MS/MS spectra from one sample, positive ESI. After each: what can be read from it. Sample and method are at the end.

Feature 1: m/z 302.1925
96.044 79 C5H6NO+
97.027 13 C5H5O2+
98.057 13
103.053 11 C8H7+
103.076 12 C5H11O2+
105.033 10 C7H5O+
105.070 13 C8H9+
109.029 19 C6H5O2+
120.081 13
122.095 8 C8H12N+
123.116 35 C9H15+
126.055 60 C6H8NO2+
130.064 11 C9H8N+
134.958 11
140.972 9
144.065 100 C6H10NO3+
145.069 14
150.954 10
157.077 19
158.060 14 C10H8NO+
170.910 8
173.069 11
175.086 10
199.092 9
227.131 11
236.164 17 C14H22NO2+ (CH6O3 lost)
237.167 9 C11H25O5+ (C4H3N lost)
238.164 11 C10H24NO5+ (C5H4 lost)
Annotation: Best ion formula, uncertain: C15H28NO5+. (p = 0.61). tR 6.3 min.

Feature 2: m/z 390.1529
103.054 4 C8H7+
105.069 12 C8H9+
116.071 7 C5H10NO2+
117.067 6 C9H9+
118.086 4 C5H12NO2+
119.072 5
120.080 46
121.083 5
130.065 7 C9H8N+
131.072 10
132.080 81 C9H10N+
133.084 12
136.974 18
143.085 5 C11H11+
149.024 8
159.044 11 C10H7O2+
184.077 4 C12H10NO+
188.143 100 C13H18N+
189.146 18
215.107 20 C14H15O2+
229.154 10
230.961 4
231.149 16
232.134 7 C14H18NO2+
245.166 12
273.158 8
277.154 50
278.159 11
Annotation: C20H24NO7+; most likely C20H23NO7 as [M+H]+. No structure assigned. A better scan would help confirm this. (p = 0.86). tR 6.5 min.
Ranked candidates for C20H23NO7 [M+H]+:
  AI-77-F, CC(C)CC(NC(=O)C(O)C1C=CC(=O)O1)C1Cc2cccc(O)c2C(=O)O1, p=0.46
  none of these, p=0.54

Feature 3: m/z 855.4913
169.134 4
197.128 8 C10H17N2O2+
199.108 6 C9H15N2O3+
263.139 21
296.197 6
298.176 24
299.179 4
360.192 100
361.195 20
369.249 6
395.265 3
397.244 30
398.247 6
459.260 4
468.318 4
478.303 4
496.313 32
497.316 8
855.492 20 C43H67N8O10+ precursor
Annotation: [M+H]+ of C43H66N8O10; a weak lead is CC(C)C(NC(=O)C(NC(=O)C1CCCN1C(=O)C(N)C(C)O)C(C)C)C(=O)NC(C(=O)N1CCCC1C(=O)N1CCCC1C(=O)NC(Cc1ccccc1)C(=O)O)C(C)C or something close to it. (p = 0.62). tR 5.9 min.
Ranked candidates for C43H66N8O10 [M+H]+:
  CC(C)C(NC(=O)C(NC(=O)C1CCCN1C(=O)C(N)C(C)O)C(C)C)C(=O)NC(C(=O)N1CCCC1C(=O)N1CCCC1C(=O)NC(Cc1ccccc1)C(=O)O)C(C)C, p=0.62
  none of these, p=0.38

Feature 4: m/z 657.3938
171.149 7 C9H19N2O+
197.128 4
199.144 12 C10H19N2O2+
263.139 34
264.142 5
360.192 100
361.195 21
459.260 4 C24H35N4O5+
657.396 5 C34H53N6O7+ precursor
Annotation: Likely CC(C)C(N)C(=O)NC(C(=O)NC(C(=O)N1CCCC1C(=O)N1CCCC1C(=O)NC(Cc1ccccc1)C(=O)O)C(C)C)C(C)C or a close isomer (C34H52N6O7, [M+H]+). (p = 0.72). tR 5.7 min.
Ranked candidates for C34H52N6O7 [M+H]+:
  CC(C)C(N)C(=O)NC(C(=O)NC(C(=O)N1CCCC1C(=O)N1CCCC1C(=O)NC(Cc1ccccc1)C(=O)O)C(C)C)C(C)C, p=0.72
  none of these, p=0.28

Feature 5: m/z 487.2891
105.069 7 C8H9+
116.070 4
120.080 4
132.080 35 C9H10N+
155.082 5 C7H11N2O2+
188.144 68 C13H18N+
189.148 6
215.107 7 C14H15O2+
215.139 100 C10H19N2O3+
216.142 10
217.170 4 C14H21N2+
229.134 25 C14H17N2O+
230.137 4
245.165 39 C15H21N2O+
246.167 7
257.128 5 C15H17N2O2+
272.160 6
273.159 44 C16H21N2O2+
274.164 8
374.208 36
375.213 8
385.192 6
390.156 4
413.185 7
441.181 4
459.191 10
470.160 5
487.292 24 C26H39N4O5+ precursor
Annotation: C26H39N4O5+; most likely C26H38N4O5 as [M+H]+. No structure assigned. (p = 0.76). tR 6.5 min.

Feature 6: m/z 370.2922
114.090 42 C6H12NO+
116.070 100 C5H10NO2+
120.080 42
124.111 18 C8H14N+
136.075 23 C8H10NO+
142.086 79 C7H12NO2+
147.112 14
155.079 14
167.116 10
171.148 13
181.135 10
185.165 19
188.176 28
196.132 14 C11H18NO2+
209.128 15
213.124 43
213.161 23
220.167 17
227.172 13
229.155 26
255.172 13
270.109 10
270.159 11
276.714 10
326.208 54
326.243 52
340.256 12
367.139 11
Annotation: Best ion formula, uncertain: C21H40NO4+. (p = 0.60). tR 5.6 min.

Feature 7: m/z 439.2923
98.059 8 C5H8NO+
116.070 30 C5H10NO2+
133.064 14 C9H9O+
149.059 17 C9H9O2+
158.045 8 C6H8NO4+
159.044 35 C10H7O2+
162.056 6 C9H8NO2+
176.057 11
176.070 16 C10H10NO2+
183.149 80 C10H19N2O+
184.152 8
190.086 7 C11H12NO2+
197.096 9 C14H13O+
211.144 91 C11H19N2O2+
212.147 10
215.107 72 C14H15O2+
229.155 22
232.133 100 C14H18NO2+
233.117 23 C14H17O3+
250.144 71 C14H20NO3+
268.154 39 C14H22NO4+
324.228 15 C17H30N3O3+
326.207 20
390.155 8
407.181 17
408.166 8
425.192 21
439.291 14 C22H39N4O5+ precursor
Annotation: C22H39N4O5+; most likely C22H38N4O5 as [M+H]+. No structure assigned. Likely class: Polypeptides. A better scan would help confirm this. (p = 0.92). tR 5.1 min.

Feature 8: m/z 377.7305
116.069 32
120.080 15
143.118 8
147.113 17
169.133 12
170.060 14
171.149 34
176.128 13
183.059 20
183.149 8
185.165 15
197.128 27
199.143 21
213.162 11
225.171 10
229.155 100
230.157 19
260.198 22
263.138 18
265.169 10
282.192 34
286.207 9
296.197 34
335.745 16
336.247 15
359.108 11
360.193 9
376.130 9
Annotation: Low-mass fragments fit 116.069 C5H10NO2+. tR 6.1 min.

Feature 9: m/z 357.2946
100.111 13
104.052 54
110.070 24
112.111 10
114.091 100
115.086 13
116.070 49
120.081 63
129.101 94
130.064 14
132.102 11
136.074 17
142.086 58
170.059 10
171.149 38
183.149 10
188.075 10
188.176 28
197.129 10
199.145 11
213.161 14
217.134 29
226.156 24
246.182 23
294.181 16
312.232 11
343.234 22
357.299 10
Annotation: Low-mass fragments fit 116.070 C5H10NO2+, 115.086 C5H11N2O+, 112.111 C7H14N+, 100.111 C6H14N+. tR 5.1 min.

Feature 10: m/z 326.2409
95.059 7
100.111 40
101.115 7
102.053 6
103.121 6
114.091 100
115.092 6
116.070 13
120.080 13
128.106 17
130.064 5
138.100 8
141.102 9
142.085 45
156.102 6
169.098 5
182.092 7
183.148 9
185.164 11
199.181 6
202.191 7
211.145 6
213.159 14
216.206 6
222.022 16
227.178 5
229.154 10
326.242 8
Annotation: Low-mass fragments fit 116.070 C5H10NO2+, 103.121 C5H15N2+, 102.053 C4H8NO2+, 100.111 C6H14N+. Ranked ion formulas (unconfirmed): C17H32N3O3+, score 0.28. tR 5.2 min.

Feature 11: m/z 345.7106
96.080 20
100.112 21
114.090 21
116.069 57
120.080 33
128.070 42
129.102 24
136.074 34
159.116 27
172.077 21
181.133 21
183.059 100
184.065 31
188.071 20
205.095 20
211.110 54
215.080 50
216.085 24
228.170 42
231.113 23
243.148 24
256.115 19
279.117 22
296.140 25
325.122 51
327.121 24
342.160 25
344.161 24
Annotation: Low-mass fragments fit 116.069 C5H10NO2+, 100.112 C6H14N+. tR 6.0 min.

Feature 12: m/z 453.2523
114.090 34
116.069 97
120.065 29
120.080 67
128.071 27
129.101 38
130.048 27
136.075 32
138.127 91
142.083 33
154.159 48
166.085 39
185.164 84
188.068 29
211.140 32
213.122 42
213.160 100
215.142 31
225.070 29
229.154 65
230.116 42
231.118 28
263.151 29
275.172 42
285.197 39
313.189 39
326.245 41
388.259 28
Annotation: Low-mass fragments fit 154.159 C10H20N+, 116.069 C5H10NO2+. tR 6.4 min.

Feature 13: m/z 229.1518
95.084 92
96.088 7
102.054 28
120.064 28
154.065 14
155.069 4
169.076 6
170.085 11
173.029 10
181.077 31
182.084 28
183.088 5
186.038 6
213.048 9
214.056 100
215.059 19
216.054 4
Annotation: Best ion formula, uncertain: C11H21N2O3+. May be an in-source fragment. Much of the strong signal is not assigned to this ion. tR 5.7 min.

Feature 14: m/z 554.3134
126.054 4
200.139 12 C9H18N3O2+
228.134 4 C10H18N3O3+
229.154 44 C11H21N2O3+
230.157 5
263.139 10
326.207 100
327.210 16
360.191 23
Annotation: C26H44N5O8+; most likely C26H43N5O8 as [M+H]+. No structure assigned. Likely class: Polypeptides. A better scan would help confirm this. (p = 0.86). tR 5.3 min.
Ranked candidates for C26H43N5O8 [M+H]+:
  CCC(C)C(NC(=O)C1CCCN1C(=O)C1CCCN1C(=O)C(NC(=O)C(N)CC(=O)O)C(C)CC)C(=O)O (in silico), p=0.07
  CCC(C)C(NC(=O)C(N)CC(=O)O)C(=O)N1CCCC1C(=O)N1CCCC1C(=O)NC(CC(C)C)C(=O)O (in silico), p=0.03
  none of these, p=0.90

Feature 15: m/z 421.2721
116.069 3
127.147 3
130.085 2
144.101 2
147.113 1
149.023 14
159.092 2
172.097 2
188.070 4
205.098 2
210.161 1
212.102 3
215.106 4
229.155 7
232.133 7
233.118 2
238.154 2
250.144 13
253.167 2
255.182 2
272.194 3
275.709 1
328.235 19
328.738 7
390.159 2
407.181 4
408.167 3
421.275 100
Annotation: Low-mass fragments fit 127.147 C9H19+, 116.069 C5H10NO2+. tR 6.1 min.

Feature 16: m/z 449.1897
97.027 19 C5H5O2+
98.022 8 C4H4NO2+
114.092 9 C6H12NO+
116.070 13 C5H10NO2+
123.007 10
133.065 9 C9H9O+
140.033 16 C6H6NO3+
142.086 14 C7H12NO2+
149.023 8 C8H5O3+
149.059 11 C9H9O2+
158.046 13
159.045 50 C10H7O2+
172.061 14
173.059 12 C11H9O2+
176.070 11 C10H10NO2+
215.106 100 C14H15O2+
216.111 8
217.082 15
232.134 46 C14H18NO2+
233.119 23
233.138 10
250.143 38 C14H20NO3+
326.244 12
372.140 12 C20H22NO6+ (C2H7NO2 lost)
387.195 10
390.156 14 C20H24NO7+ (C2H5NO lost)
407.182 9 C20H27N2O7+ (C2H2O lost)
449.193 51 C22H29N2O8+ precursor
Annotation: [M+H]+ of C22H28N2O8; a weak lead is CC(=O)NC1CC(=O)OC1C(O)C(=O)NC(CC(C)C)C1Cc2cccc(O)c2C(=O)O1 or something close to it. (p = 0.51). tR 6.6 min.
Ranked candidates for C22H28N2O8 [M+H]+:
  CC(=O)NC1CC(=O)OC1C(O)C(=O)NC(CC(C)C)C1Cc2cccc(O)c2C(=O)O1, p=0.42
  none of these, p=0.58

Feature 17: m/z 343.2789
96.079 5 C6H10N+
98.096 14 C6H12N+
110.070 23 C5H8N3+
114.091 12 C6H12NO+
114.101 11 C5H12N3+
116.070 52 C5H10NO2+
117.073 5
120.080 11
129.102 9 C6H13N2O+
130.066 8 C9H8N+
130.086 8 C6H12NO2+
130.104 5
131.129 9 C5H15N4+
140.142 100 C9H18N+
141.148 10
142.121 13 C8H16NO+
181.135 10
183.149 43 C10H19N2O+
184.153 8
195.110 6
197.164 17 C11H21N2O+
213.161 6 C11H21N2O2+
225.159 14 C12H21N2O2+
229.154 46
253.094 16
254.097 6
263.141 5
343.283 14 C16H35N6O2+ precursor
Annotation: C16H35N6O2+; most likely C16H34N6O2 as [M+H]+. No structure assigned. (p = 0.72). tR 5.0 min.

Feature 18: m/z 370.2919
100.074 13 C5H10NO+
104.052 15
112.085 8
114.090 100 C6H12NO+
115.088 10
116.069 18 C5H10NO2+
120.079 22
129.102 36
142.086 55 C7H12NO2+
146.060 7 C9H8NO+
150.129 9
159.090 12
170.060 49
170.092 14
171.148 10
183.149 7
185.165 13
188.071 26
188.176 7
195.150 8
196.134 11 C11H18NO2+
213.159 12
217.134 10
222.140 15
226.155 19
229.148 30
279.183 9
326.244 20
Annotation: Best ion formula, uncertain: C21H40NO4+. A better scan would help confirm this. (p = 0.70). tR 5.5 min.

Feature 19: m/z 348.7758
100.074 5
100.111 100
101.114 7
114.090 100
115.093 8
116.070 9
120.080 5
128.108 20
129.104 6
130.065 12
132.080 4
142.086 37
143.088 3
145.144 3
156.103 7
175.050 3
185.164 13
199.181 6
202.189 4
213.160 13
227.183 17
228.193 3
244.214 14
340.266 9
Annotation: Low-mass fragments fit 116.070 C5H10NO2+, 100.111 C6H14N+. tR 5.4 min.

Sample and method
Source: Photorhabdus or Xenorhabdus
Mass spectrometer: impact
Preparation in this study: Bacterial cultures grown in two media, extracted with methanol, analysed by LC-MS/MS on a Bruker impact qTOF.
Material: bacterial culture extract
Extract: methanol
Method: Bruker impact qTOF LC-MS/MS
Dataset: PhotoXeno Thai screen
